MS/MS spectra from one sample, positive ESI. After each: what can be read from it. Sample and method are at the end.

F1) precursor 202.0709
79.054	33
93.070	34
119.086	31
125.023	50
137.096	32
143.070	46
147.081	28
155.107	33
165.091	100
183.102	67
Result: Best ion formula, uncertain: C8H12NO5+. Eluted at 142 s.

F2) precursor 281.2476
69.070	47	C5H9+
81.070	28	C6H9+
83.086	41	C6H11+
95.086	31	C7H11+
97.101	46	C7H13+
109.101	22	C8H13+
111.117	22	C8H15+
245.227	37	C18H29+ (loss of 2 H2O)
258.092	100
263.237	27	C18H31O+ (loss of H2O)
Result: The ion is C18H33O2+. Class: Fatty Acyls. Confidence 1.00. Eluted at 143 s.

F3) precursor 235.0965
100.076	32
175.075	32	C11H11O2+ (loss of C2H4O2)
189.055	41	C11H9O3+ (loss of C2H6O)
189.091	36	C12H13O2+ (loss of CH2O2)
193.049	21	C10H9O4+ (loss of C3H6)
195.029	25
216.102	32
217.050	71
217.086	100	C13H13O3+ (loss of H2O)
235.096	60	C13H15O4+ (precursor)
Result: Ion C13H15O4+, likely [M+H]+ of C13H14O4; structure open. Confidence 0.81. Eluted at 144 s.

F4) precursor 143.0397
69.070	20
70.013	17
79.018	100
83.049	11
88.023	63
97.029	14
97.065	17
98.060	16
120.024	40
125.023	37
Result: Fragments with one fitting formula: 98.060 C5H8NO+, 97.065 C6H9O+, 83.049 C5H7O+, 69.070 C5H9+. Eluted at 144 s.

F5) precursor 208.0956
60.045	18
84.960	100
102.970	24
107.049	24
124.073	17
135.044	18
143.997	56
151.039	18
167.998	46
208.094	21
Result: Fragments with one fitting formula: 107.049 C7H7O+, 60.045 C2H6NO+. Eluted at 144 s.

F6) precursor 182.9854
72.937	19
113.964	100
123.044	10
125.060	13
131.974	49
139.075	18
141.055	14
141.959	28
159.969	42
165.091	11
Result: Likely iron adduct ion: FeC5H7N2O2+. This scan alone may not settle the call. Confidence 0.92. Eluted at 145 s.

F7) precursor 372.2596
71.086	16	C5H11+
89.060	63	C4H9O2+
97.101	18	C7H13+
101.060	33	C5H9O2+
111.044	32	C6H7O2+
129.055	53	C6H9O3+
133.086	45	C6H13O3+
147.065	50	C6H11O4+
327.192	100
355.188	20
Result: Ion C16H38NO8+, likely [M+NH4]+ of C16H34O8; structure open. Class: Organooxygen compounds. This scan alone may not settle the call. Confidence 0.89. Eluted at 146 s.
Chance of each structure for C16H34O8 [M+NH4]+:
CCOCCOCCOCCOCCOCCOCCOCCO 0.16
other 0.84

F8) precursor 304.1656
72.081	50	C4H10N+
113.060	100	C6H9O2+
132.081	8	C9H10N+
144.081	10	C10H10N+
159.092	28	C10H11N2+
188.071	44	C11H10NO2+
205.097	35	C11H13N2O2+ (loss of C5H9NO)
287.055	7
287.139	15	C16H19N2O3+ (loss of NH3)
304.164	15	C16H22N3O3+ (precursor)
Result: Likely Val-trp, CC(C)C(N)C(=O)NC(Cc1c[nH]c2ccccc12)C(=O)O or a close isomer (C16H21N3O3, [M+H]+). Confidence 0.79. Eluted at 146 s.
Chance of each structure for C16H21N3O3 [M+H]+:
Val-trp, CC(C)C(N)C(=O)NC(Cc1c[nH]c2ccccc12)C(=O)O 0.79
2-(2-aminopentanoylamino)-3-(1H-indol-3-yl)propanoic acid, CCCC(N)C(=O)NC(Cc1c[nH]c2ccccc12)C(=O)O 0.04
other 0.17

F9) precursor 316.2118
62.060	5	C2H8NO+
81.070	7	C6H9+
102.091	100	C5H12NO+
115.039	4	C5H7O3+
116.107	14	C6H14NO+
123.117	30	C9H15+
128.107	4	C7H14NO+
176.092	5	C7H14NO4+
216.123	14	C10H18NO4+
316.212	68	C16H30NO5+ (precursor)
Result: [M+H]+ of C16H29NO5; a weak lead is COC(=O)CCC(=O)OCCN1C(C)(C)CC(O)CC1(C)C or something close to it. Class: Fatty Acyls. Confidence 0.52. Eluted at 148 s.
Chance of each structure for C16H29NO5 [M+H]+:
COC(=O)CCC(=O)OCCN1C(C)(C)CC(O)CC1(C)C 0.21
C=C(CC(=O)OC)OOCCN1C(C)(C)CC(O)CC1(C)C 0.06
COC(=O)CCC(=O)OCCN1C(C)(C)CCC(O)C1(C)C 0.05
COC(=O)CCC(=O)OC1CC(C)(C)N(CCO)C(C)(C)C1 (in silico) 0.03
other 0.65

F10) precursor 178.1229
58.065	14	C3H8N+
91.054	9	C7H7+ (loss of C4H9NO)
95.049	12	C6H7O+ (loss of C5H9N)
105.070	11	C8H9+ (loss of C3H7NO)
119.049	36	C8H7O+ (loss of C3H9N)
132.081	10	C9H10N+ (loss of C2H6O)
133.065	17	C9H9O+ (loss of C2H7N)
160.076	51
161.060	28
178.123	100	C11H16NO+ (precursor)
Result: The ion is C11H16NO+. Confidence 0.96. Eluted at 149 s.
Chance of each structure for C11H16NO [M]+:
(2-formylphenyl)methyl-trimethylazanium, C[N+](C)(C)Cc1ccccc1C=O 0.25
trimethyl(phenacyl)azanium, C[N+](C)(C)CC(=O)c1ccccc1 0.04
(3-formylphenyl)methyl-trimethylazanium, C[N+](C)(C)Cc1cccc(C=O)c1 0.03
other 0.68

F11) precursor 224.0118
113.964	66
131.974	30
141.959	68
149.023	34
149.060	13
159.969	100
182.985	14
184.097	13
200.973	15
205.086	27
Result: Likely iron adduct ion: FeC7H10N3O2+. Confidence 0.88. Eluted at 149 s.

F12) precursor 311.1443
195.029	13
205.086	22
217.081	9
237.039	12
249.077	20
249.107	100	C8H14N6NaO2+ (loss of C2H6O2)
265.107	8
281.133	11	C9H18N6NaO3+ (loss of CH2O)
293.211	20
311.143	9	C10H20N6NaO4+ (precursor)
Result: Ion C10H20N6NaO4+, likely [M+Na]+ of C10H20N6O4; structure open. Class: Organooxygen compounds. This ion alone may not settle the call. Confidence 0.86. Eluted at 149 s.

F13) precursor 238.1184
139.039	4
142.050	4	C6H8NO3+ (loss of C5H8N2)
153.091	10	C9H13O2+ (loss of C2H3N3O)
181.086	5	C10H13O3+ (loss of CH3N3)
192.114	7	C10H14N3O+ (loss of CH2O2)
197.081	6
198.113	100	C10H16NO3+ (loss of CN2)
220.108	69	C11H14N3O2+ (loss of H2O)
221.112	4
238.119	40	C11H16N3O3+ (precursor)
Result: Best ion formula, uncertain: C11H16N3O3+. This scan alone may not settle the call. Confidence 0.75. Eluted at 149 s.

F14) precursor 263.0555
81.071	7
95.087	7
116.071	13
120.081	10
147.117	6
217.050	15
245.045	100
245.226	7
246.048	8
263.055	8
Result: Neutral losses: H2O to 245.045, CH2O2 to 217.050. Fragments with one fitting formula: 116.071 C5H10NO2+. Eluted at 149 s.

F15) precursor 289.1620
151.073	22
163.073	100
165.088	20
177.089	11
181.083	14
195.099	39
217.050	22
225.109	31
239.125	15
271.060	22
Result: Ion C10H21N6O4+, likely [M+H]+ of C10H20N6O4; structure open. Eluted at 150 s.

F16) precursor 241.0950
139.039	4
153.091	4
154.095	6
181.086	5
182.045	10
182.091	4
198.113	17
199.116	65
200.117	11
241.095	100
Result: The ion is C12H14N2NaO2+. This ion alone may not settle the call. Eluted at 151 s.

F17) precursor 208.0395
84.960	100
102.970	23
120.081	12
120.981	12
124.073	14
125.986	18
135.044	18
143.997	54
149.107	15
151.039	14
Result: Likely calcium adduct ion: CaC7H10N3O2+. This scan alone may not settle the call. Confidence 0.79. Eluted at 152 s.

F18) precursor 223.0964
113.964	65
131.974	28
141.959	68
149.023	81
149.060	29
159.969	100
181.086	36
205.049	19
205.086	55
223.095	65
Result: Neutral losses: H2O to 205.086, C2H2O to 181.086. Eluted at 152 s.

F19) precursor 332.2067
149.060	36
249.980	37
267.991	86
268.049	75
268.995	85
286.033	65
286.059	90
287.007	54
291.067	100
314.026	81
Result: Best ion formula, uncertain: C16H30NO6+. This scan alone may not settle the call. Much of the strong signal is not assigned to this ion. Eluted at 154 s.

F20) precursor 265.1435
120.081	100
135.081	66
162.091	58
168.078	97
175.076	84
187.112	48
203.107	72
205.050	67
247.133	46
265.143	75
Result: Neutral losses: H2O to 247.133. Fragments with one fitting formula: 135.081 C9H11O+, 120.081 C8H10N+. Often a marker: 120.081 (phenylalanine immonium); isomers are possible. Eluted at 154 s.

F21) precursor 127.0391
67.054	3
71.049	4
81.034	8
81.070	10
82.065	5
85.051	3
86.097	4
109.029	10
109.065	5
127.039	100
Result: Neutral losses: H2O to 109.029, CH2O2 to 81.034. Fragments with one fitting formula: 109.029 C6H5O2+, 81.034 C5H5O+, 71.049 C4H7O+, 67.054 C5H7+. Eluted at 154 s.

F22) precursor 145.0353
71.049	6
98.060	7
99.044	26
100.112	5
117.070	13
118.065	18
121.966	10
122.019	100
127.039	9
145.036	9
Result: Fragments with one fitting formula: 99.044 C5H7O2+, 71.049 C4H7O+. Eluted at 155 s.

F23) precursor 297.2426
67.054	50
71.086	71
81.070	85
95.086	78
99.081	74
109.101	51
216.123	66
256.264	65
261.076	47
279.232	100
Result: Neutral losses: H2O to 279.232. Fragments with one fitting formula: 109.101 C8H13+, 99.081 C6H11O+, 95.086 C7H11+, 81.070 C6H9+, 71.086 C5H11+, 67.054 C5H7+. Eluted at 155 s.

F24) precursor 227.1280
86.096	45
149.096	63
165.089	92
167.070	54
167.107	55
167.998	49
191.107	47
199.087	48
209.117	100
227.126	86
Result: Neutral losses: H2O to 209.117, 2 H2O to 191.107, C2H4O2 to 167.107. Fragments with one fitting formula: 167.070 C9H11O3+, 149.096 C10H13O+, 86.096 C5H12N+. Often a marker: 86.096 (leucine or isoleucine immonium); isomers are possible. Eluted at 158 s.

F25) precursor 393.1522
149.023	22	C8H5O3+
150.027	14
204.088	8	C9H10N5O+
216.088	100	C10H10N5O+
230.104	9	C11H12N5O+
240.088	35	C12H10N5O+
246.099	8	C11H12N5O2+
300.109	91	C14H14N5O3+ (loss of C2H7NO3)
301.112	9
393.152	29	C16H21N6O6+ (precursor)
Result: Tentatively COC(=O)NC(C(=O)OC)C(O)Cc1c(C)nc2n(C)c3nc[nH]c3c(=O)n12 (C16H20N6O6, [M+H]+). Class: Carboxylic acids and derivatives. Confidence 0.66. Eluted at 158 s.
Chance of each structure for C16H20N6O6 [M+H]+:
COC(=O)NC(C(=O)OC)C(O)Cc1c(C)nc2n(C)c3nc[nH]c3c(=O)n12 0.66
COC(=O)NC(CC(O)c1c(C)nc2n(C)c3nc[nH]c3c(=O)n12)C(=O)OC (in silico) 0.03
other 0.31

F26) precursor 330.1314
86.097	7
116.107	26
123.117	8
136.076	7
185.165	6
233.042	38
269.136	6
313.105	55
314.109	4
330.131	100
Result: Candidate ion formulas, none certain: C11H25NO8P+ 0.55; C16H21NNaO5+ 0.29; C16H19F3NO3+ 0.09. Under C11H25NO8P+: assigned ions: 313.105 C11H22O8P+, 233.042 C5H14O8P+, 136.076 C8H10NO+, 123.117 C9H15+, 116.107 C6H14NO+, 86.097 C5H12N+. Neutral losses: NH3 to 313.105. Eluted at 160 s.

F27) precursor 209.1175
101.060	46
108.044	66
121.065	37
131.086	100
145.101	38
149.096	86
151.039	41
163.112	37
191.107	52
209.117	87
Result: Neutral losses: H2O to 191.107, CH2O2 to 163.112, C2H4O2 to 149.096, CH2O2 + H2O to 145.101. Fragments with one fitting formula: 163.112 C11H15O+, 149.096 C10H13O+, 145.101 C11H13+, 131.086 C10H11+, 121.065 C8H9O+, 101.060 C5H9O2+. Eluted at 160 s.

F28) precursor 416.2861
58.065	31
89.060	100	C4H9O2+
133.086	84	C6H13O3+
134.097	16
143.081	11
177.112	26	C8H17O4+
256.181	8
312.170	12
371.227	50	C16H35O9+ (loss of C2H7N)
416.284	17	C18H42NO9+ (precursor)
Result: Best ion formula, uncertain: C18H42NO9+. Confidence 0.56. Eluted at 161 s.

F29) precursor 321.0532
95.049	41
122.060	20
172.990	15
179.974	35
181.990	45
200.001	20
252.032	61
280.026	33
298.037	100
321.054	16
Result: Likely iron adduct ion: FeC13H17N2O4+. Confidence 0.72. Eluted at 163 s.

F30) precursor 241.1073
117.070	58	C9H9+
135.081	33	C9H11O+
135.117	24	C10H15+
137.096	35	C9H13O+
163.075	26	C10H11O2+ (loss of C2H6O3)
177.091	23	C11H13O2+ (loss of CH2O2 + H2O)
177.128	71
195.102	29	C11H15O3+ (loss of CH2O2)
199.116	100
223.133	23
Result: Ion C12H17O5+, likely [M+H]+ of C12H16O5; structure open. Confidence 0.93. Eluted at 163 s.
Chance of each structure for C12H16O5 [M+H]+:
2-carboxyethyl-5-furanpentanoic acid, O=C(O)CCCCc1ccc(CCC(=O)O)o1 0.18
3-methyl-5-carboxypropyl-2-furanpropanoic acid, Cc1cc(CCCC(=O)O)oc1CCC(=O)O 0.04
other 0.78

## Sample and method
Organism or sample type: Alternaria
Instrument: Q Exactive
Study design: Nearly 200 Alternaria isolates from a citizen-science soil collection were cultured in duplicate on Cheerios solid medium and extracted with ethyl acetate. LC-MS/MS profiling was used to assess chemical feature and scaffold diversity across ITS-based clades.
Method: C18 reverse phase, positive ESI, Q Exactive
Time: 3 weeks
Extract: ethyl acetate
Material: fungal culture extract
Study: Chemical and Genetic Fungal Diversity
